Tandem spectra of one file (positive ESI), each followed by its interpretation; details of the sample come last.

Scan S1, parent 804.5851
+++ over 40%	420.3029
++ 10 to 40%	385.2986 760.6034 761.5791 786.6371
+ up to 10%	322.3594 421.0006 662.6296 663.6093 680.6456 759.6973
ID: Composition C47H83NO7P+; not identified further. Class: Glycerophospholipids. This scan alone may not settle the call. Elutes at 58.3 min.
Peak assignments: m/z 761.5791 C46H82O6P+

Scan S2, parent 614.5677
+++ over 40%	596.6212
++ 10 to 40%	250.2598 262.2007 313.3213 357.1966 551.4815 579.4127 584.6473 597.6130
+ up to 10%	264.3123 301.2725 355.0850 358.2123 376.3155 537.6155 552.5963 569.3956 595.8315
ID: Best ion formula, uncertain: C37H76NO5+. This scan alone may not settle the call. Some main peaks are unassigned, so the spectrum may be mixed. Elutes at 58.3 min.

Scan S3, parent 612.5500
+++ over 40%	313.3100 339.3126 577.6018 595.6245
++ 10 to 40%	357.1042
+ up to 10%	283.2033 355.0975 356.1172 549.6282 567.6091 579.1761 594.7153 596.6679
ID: Composition C37H74NO5+; not identified further. This scan alone may not settle the call. Some main peaks are unassigned, so the spectrum may be mixed. Elutes at 58.4 min.

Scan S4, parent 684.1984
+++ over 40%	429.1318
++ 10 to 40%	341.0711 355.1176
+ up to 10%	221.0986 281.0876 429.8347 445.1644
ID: Likely siloxane background ion. This scan alone may not settle the call. Elutes at 58.5 min.

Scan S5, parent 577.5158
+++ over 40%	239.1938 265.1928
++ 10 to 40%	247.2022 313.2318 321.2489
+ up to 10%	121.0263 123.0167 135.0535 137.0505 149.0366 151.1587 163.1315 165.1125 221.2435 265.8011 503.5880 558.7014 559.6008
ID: Composition C37H69O4+; not identified further. This scan alone may not settle the call. Elutes at 58.5 min.

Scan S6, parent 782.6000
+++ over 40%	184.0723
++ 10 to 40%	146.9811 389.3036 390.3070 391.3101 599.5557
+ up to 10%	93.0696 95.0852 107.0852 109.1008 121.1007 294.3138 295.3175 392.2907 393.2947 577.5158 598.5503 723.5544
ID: Best ion formula, uncertain: C45H85NO7P+. This scan alone may not settle the call. Elutes at 58.5 min.
Peak assignments: m/z 577.5158 C37H69O4+; m/z 392.2907 C20H43NO4P+; m/z 389.3036 C25H41O3+; m/z 294.3138 C20H40N+; m/z 184.0723 C5H15NO4P+; m/z 121.1007 C9H13+; m/z 95.0852 C7H11+; m/z 93.0696 C7H9+

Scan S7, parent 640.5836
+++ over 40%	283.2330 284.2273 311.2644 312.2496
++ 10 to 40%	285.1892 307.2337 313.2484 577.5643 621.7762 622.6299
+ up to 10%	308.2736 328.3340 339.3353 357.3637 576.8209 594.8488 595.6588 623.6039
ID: Best ion formula, uncertain: C39H78NO5+. Some main peaks are unassigned, so the spectrum may be mixed. Elutes at 58.5 min.

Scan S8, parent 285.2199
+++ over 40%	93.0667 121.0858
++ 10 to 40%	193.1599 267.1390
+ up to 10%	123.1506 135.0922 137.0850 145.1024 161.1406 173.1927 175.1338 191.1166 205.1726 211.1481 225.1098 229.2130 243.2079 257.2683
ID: Composition C20H29O+; not identified further. This scan alone may not settle the call. Some main peaks are unassigned, so the spectrum may be mixed. Elutes at 58.6 min.

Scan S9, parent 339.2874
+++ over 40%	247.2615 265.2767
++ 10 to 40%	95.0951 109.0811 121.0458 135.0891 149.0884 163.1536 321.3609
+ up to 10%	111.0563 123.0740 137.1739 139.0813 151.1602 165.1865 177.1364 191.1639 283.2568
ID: Composition C21H39O3+; not identified further. This scan alone may not settle the call. Some main peaks are unassigned, so the spectrum may be mixed. Elutes at 58.6 min.

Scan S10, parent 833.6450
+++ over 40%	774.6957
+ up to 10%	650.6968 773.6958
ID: Composition C47H91N2NaO6P+; not identified further. This scan alone may not settle the call. Some main peaks are unassigned, so the spectrum may be mixed. Elutes at 58.6 min.

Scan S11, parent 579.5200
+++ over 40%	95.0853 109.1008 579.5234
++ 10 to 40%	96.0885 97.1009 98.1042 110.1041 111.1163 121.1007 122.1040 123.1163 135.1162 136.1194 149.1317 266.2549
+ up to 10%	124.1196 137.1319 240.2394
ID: Fragments with one fitting formula: 149.1317 C11H17+, 137.1319 C10H17+, 135.1162 C10H15+, 123.1163 C9H15+, 121.1007 C9H13+, 111.1163 C8H15+, 109.1008 C8H13+, 97.1009 C7H13+, 95.0853 C7H11+. Formula: undetermined. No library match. Elutes at 58.7 min.

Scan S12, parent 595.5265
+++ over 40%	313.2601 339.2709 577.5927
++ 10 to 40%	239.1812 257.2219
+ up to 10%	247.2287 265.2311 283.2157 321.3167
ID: Composition C37H71O5+; not identified further. This scan alone may not settle the call. Some main peaks are unassigned, so the spectrum may be mixed. Elutes at 58.7 min.

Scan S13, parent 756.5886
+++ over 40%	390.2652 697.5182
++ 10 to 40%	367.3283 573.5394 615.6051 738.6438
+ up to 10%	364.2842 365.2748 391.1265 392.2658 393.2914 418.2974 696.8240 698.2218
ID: Composition C43H83NO7P+; not identified further. Class: Glycerophospholipids. This scan alone may not settle the call. Elutes at 58.7 min.
Peak assignments: m/z 615.6051 C42H79O2+; m/z 573.5394 C42H69+

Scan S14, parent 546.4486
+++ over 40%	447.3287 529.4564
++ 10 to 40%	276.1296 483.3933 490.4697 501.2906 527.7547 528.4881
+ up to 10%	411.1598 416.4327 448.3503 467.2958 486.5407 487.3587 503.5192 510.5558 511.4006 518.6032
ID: Composition C34H60NO4+; not identified further. This scan alone may not settle the call. Elutes at 58.8 min.

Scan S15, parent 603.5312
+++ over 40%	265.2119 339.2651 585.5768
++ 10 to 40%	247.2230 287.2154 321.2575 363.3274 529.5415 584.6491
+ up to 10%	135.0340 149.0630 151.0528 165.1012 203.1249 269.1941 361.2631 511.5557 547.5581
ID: Best ion formula, uncertain: C39H71O4+. This scan alone may not settle the call. Some main peaks are unassigned, so the spectrum may be mixed. Elutes at 58.9 min.

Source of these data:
Organism: Mus musculus
MS platform: LTQ Orbitrap Velos
Study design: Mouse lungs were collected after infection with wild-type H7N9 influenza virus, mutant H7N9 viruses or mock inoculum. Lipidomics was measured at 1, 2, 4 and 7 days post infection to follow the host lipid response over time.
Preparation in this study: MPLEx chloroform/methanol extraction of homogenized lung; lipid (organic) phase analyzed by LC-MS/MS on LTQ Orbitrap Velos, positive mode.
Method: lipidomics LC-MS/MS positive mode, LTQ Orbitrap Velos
Time: 1 days
Material: lung
Project: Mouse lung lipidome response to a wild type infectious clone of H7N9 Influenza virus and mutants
